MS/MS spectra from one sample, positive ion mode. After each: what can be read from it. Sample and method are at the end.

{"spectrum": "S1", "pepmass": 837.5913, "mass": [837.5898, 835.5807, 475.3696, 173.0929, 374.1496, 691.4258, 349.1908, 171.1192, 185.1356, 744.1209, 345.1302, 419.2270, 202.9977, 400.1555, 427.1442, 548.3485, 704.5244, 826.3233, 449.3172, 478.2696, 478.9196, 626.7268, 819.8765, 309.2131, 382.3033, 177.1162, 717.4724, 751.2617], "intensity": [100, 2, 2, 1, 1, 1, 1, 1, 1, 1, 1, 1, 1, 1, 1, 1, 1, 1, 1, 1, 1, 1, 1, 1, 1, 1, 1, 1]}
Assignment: Best ion formula, uncertain: C42H86NaO14+. Another ion of the same compound would help confirm this. Eluted at 457 s.

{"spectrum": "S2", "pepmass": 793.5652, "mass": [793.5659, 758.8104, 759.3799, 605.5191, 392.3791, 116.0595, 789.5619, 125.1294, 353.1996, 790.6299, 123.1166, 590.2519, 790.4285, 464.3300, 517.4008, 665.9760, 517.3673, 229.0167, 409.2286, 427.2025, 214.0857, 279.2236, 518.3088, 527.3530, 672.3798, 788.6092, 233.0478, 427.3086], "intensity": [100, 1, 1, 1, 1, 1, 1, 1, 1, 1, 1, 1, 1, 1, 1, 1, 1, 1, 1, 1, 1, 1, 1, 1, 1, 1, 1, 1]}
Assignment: Best ion formula, uncertain: C40H82NaO13+. Another ion of the same compound would help confirm this. Eluted at 458 s.

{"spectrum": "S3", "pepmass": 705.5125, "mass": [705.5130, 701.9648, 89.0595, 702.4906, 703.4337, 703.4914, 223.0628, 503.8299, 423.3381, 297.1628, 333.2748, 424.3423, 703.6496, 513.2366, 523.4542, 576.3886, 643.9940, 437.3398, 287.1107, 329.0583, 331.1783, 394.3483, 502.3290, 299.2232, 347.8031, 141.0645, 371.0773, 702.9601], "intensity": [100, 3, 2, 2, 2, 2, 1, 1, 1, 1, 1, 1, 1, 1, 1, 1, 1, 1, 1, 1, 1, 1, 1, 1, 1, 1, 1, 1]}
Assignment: Best ion formula, uncertain: C36H74NaO11+. Another ion of the same compound would help confirm this. Eluted at 458 s.

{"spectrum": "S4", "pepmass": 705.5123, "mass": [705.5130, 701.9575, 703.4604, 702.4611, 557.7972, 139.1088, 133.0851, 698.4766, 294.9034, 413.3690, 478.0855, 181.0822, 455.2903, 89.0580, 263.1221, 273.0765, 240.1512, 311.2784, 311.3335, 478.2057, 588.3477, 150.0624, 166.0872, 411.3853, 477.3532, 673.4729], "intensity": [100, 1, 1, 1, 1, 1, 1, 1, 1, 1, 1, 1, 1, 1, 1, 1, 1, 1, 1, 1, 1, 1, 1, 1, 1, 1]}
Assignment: Best ion formula, uncertain: C36H74NaO11+. Another ion of the same compound would help confirm this. Eluted at 459 s.

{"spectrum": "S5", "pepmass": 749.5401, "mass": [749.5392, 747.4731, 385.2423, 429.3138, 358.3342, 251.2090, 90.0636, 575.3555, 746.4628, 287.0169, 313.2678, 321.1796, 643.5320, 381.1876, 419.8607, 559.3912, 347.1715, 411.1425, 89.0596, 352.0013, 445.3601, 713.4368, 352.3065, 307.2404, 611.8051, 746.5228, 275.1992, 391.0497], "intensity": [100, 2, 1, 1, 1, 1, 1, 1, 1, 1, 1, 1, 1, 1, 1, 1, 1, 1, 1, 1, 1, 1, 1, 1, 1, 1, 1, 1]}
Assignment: Best ion formula, uncertain: C38H78NaO12+. Another ion of the same compound would help confirm this. Eluted at 460 s.

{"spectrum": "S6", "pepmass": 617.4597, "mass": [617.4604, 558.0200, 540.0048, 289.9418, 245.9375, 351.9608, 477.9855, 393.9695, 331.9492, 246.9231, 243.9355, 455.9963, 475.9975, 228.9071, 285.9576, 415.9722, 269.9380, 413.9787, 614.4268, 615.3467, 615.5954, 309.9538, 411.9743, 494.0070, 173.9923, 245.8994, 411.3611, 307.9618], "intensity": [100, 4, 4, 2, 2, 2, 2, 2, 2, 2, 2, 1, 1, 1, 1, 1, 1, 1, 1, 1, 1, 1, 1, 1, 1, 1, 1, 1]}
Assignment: Best ion formula, uncertain: C32H66NaO9+. Another ion of the same compound would help confirm this. Eluted at 461 s.

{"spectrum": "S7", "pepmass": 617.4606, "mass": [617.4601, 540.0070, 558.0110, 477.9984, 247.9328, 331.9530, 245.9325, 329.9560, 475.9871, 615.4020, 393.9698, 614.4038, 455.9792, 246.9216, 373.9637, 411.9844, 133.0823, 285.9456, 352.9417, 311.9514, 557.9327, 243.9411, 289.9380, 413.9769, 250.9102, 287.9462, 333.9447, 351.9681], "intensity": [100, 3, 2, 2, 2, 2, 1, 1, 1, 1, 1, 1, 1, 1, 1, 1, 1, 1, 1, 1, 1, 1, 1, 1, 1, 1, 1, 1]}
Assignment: Best ion formula, uncertain: C32H66NaO9+. Another ion of the same compound would help confirm this. Eluted at 462 s.

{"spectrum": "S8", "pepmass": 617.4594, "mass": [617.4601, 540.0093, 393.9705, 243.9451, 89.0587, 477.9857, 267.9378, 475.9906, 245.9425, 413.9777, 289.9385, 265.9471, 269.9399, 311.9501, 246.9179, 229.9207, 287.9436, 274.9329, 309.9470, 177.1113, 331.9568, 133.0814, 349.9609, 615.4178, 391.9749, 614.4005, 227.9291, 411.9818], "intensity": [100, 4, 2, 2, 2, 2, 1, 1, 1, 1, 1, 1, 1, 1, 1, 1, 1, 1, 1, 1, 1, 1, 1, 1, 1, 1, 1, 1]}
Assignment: Best ion formula, uncertain: C32H66NaO9+. Another ion of the same compound would help confirm this. Eluted at 463 s.

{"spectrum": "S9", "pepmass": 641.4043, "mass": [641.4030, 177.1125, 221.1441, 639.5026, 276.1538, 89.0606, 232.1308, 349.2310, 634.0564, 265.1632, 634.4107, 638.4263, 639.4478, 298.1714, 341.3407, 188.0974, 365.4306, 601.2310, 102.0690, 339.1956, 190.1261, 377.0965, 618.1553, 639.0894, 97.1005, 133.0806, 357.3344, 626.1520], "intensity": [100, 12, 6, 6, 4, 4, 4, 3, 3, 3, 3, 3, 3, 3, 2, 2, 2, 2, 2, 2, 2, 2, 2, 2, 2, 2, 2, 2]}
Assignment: Best ion formula, uncertain: C36H58NaO8+. This scan alone may not settle the call. Eluted at 464 s.

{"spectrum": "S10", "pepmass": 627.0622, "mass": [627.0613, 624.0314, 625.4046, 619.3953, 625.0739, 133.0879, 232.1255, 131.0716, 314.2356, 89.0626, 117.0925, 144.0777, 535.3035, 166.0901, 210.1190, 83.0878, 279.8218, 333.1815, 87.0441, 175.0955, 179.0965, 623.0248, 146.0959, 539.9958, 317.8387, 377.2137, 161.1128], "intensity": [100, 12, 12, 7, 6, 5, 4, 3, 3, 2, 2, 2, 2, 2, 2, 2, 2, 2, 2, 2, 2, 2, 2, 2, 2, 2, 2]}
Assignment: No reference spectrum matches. Formula: undetermined. Small ions: 146.0959 C10H12N+, 87.0441 C4H7O2+. Eluted at 465 s.

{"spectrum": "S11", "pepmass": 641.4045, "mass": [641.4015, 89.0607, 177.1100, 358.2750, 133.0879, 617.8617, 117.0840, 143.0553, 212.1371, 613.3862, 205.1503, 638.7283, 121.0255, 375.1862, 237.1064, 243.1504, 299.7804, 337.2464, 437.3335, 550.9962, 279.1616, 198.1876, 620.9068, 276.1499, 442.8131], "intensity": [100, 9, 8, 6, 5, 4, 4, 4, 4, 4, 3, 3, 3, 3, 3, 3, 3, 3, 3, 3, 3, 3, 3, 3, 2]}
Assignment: Best ion formula, uncertain: C36H58NaO8+. This scan alone may not settle the call. Eluted at 465 s.

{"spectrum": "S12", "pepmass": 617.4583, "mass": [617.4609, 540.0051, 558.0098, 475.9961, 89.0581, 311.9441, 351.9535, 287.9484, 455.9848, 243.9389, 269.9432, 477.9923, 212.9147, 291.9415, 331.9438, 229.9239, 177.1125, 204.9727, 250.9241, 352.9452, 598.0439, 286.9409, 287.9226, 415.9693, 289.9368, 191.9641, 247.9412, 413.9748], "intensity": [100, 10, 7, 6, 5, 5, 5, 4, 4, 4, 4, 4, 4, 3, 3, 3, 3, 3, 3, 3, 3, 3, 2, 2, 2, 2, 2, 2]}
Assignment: Best ion formula, uncertain: C32H66NaO9+. Another ion of the same compound would help confirm this. Eluted at 465 s.

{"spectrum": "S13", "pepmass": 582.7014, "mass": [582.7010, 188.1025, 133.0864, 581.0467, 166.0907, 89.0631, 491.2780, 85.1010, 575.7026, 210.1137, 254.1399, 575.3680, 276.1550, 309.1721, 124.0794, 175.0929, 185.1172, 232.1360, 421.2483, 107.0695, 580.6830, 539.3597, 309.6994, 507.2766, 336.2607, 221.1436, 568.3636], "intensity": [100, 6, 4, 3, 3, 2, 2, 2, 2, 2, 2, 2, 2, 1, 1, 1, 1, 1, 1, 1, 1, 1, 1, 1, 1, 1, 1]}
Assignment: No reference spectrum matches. Formula: undetermined. Small ions: 133.0864 C6H13O3+, 107.0695 C4H11O3+, 85.1010 C6H13+. Commonly read as 133.0864 (polyethylene glycol unit), though other structures fit. Eluted at 468 s.

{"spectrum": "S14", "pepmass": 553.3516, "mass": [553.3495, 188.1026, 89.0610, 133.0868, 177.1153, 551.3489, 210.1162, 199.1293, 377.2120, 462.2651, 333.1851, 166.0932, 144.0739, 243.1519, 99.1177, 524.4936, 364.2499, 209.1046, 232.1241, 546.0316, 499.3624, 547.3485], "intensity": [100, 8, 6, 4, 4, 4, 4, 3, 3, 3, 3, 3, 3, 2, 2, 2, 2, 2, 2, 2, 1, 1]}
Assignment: Best ion formula, uncertain: C32H50NaO6+. This scan alone may not settle the call. Eluted at 469 s.

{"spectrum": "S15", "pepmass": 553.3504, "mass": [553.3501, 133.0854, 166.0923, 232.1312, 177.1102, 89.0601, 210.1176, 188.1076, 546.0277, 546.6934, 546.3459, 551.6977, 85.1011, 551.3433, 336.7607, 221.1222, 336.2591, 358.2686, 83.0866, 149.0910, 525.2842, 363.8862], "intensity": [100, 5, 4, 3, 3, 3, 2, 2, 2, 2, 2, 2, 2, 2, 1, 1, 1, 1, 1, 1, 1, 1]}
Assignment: Best ion formula, uncertain: C32H50NaO6+. This scan alone may not settle the call. Eluted at 470 s.

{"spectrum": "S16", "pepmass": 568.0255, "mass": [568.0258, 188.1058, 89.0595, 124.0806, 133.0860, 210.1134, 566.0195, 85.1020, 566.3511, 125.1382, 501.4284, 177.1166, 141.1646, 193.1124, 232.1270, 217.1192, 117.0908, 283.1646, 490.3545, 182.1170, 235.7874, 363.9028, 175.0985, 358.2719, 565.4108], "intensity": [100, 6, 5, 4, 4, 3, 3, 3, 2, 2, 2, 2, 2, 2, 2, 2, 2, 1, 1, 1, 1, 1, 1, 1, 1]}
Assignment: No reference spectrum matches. Formula: undetermined. Small ions: 133.0860 C6H13O3+, 117.0908 C6H13O2+, 89.0595 C4H9O2+. Commonly read as 133.0860 (polyethylene glycol unit), 89.0595 (polyethylene glycol unit), though other structures fit. Eluted at 470 s.

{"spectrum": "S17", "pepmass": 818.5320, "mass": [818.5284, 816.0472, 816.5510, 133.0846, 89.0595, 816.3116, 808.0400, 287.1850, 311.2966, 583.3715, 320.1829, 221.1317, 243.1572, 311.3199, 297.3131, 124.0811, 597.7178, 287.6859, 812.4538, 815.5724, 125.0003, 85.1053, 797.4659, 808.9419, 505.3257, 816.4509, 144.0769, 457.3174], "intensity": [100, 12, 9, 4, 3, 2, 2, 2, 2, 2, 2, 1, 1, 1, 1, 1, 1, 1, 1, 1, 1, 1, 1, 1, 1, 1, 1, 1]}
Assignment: Best ion formula, uncertain: C46H77NO9P+. This scan alone may not settle the call. Eluted at 470 s.

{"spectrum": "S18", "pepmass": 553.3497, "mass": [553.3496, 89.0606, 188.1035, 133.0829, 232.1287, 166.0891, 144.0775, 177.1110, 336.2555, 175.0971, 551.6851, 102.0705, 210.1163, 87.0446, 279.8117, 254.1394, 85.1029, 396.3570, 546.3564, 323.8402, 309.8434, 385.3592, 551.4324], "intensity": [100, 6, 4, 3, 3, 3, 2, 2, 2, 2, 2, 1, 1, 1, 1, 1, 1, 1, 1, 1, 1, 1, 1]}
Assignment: Best ion formula, uncertain: C32H50NaO6+. This scan alone may not settle the call. Eluted at 471 s.

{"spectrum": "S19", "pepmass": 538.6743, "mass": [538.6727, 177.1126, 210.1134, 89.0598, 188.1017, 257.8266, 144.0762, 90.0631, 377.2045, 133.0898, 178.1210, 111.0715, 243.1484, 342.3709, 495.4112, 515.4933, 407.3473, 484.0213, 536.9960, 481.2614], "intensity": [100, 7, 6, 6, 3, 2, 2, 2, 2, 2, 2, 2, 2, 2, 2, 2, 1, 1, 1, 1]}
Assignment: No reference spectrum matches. Formula: undetermined. Small ions: 144.0762 C5H10N3O2+, 89.0598 C4H9O2+. Commonly read as 89.0598 (polyethylene glycol unit), though other structures fit. Eluted at 471 s.
